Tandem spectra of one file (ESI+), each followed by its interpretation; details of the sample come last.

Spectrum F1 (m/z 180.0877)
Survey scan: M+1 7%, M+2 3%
72.080 [89]  83.059 [89] [C4H7N2+ (C3H3N3O lost)]  94.040 [89] [C4H4N3+ (C3H6N2O lost)]  95.061 [150] [C5H7N2+ (C2H3N3O lost)]  97.041 [89] [C4H5N2O+ (C3H5N3 lost)]  107.024 [999] [C5H3N2O+ (C2H7N3 lost)]  108.051 [89]  110.033 [89] [C4H4N3O+ (C3H6N2 lost)]  110.072 [130] [C5H8N3+ (C2H2N2O lost)]  121.045 [89]  134.044 [89]  135.066 [373] [C6H7N4+ (CH3NO lost)]  138.065 [148] [C6H8N3O+ (CH2N2 lost)]  139.059 [111]  151.059 [214]  152.057 [111] [C5H6N5O+ (C2H4 lost)]  163.059 [300]  165.058 [192]
Best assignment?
Tentative composition C7H10N5O+. Confidence 0.70. RT = 8.1 min

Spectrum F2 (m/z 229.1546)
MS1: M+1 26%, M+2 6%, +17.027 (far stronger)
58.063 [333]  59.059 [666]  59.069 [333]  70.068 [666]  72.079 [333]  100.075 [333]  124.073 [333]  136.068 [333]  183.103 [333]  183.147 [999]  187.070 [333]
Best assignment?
Tentative composition C11H21N2O3+. May be an in-source fragment. Much of the strong signal is not assigned to this ion. RT = 8.1 min

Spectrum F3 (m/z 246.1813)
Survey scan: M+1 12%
58.066 [225] [C3H8N+]  59.074 [36]  60.080 [59] [C3H10N+]  82.067 [52]  84.082 [118] [C5H10N+]  85.051 [53]  98.093 [21]  100.074 [999]  117.102 [748] [C5H13N2O+]  118.087 [65] [C5H12NO2+]  128.067 [35]  170.083 [33]  246.180 [108] [C11H24N3O3+ precursor]
Which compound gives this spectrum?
Composition C11H24N3O3+; not identified further. Confidence 1.00. RT = 8.1 min.
Candidates for C11H24N3O3 [M]+, with the chance of each: C[N+](C)(C)CC(=O)NCCCCC(N)C(=O)O 0.22 | C[N+](C)(C)CC(=O)NC(CCCCN)C(=O)O (in silico) 0.12 | not listed 0.66

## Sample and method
Sample origin: Homo sapiens
Instrument: ABI Sciex 6600 TripleTOF
Study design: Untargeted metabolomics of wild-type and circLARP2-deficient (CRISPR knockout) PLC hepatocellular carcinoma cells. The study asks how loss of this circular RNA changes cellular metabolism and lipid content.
Material: Cultured cells
Genotype: circLARP2 knockout
Strain: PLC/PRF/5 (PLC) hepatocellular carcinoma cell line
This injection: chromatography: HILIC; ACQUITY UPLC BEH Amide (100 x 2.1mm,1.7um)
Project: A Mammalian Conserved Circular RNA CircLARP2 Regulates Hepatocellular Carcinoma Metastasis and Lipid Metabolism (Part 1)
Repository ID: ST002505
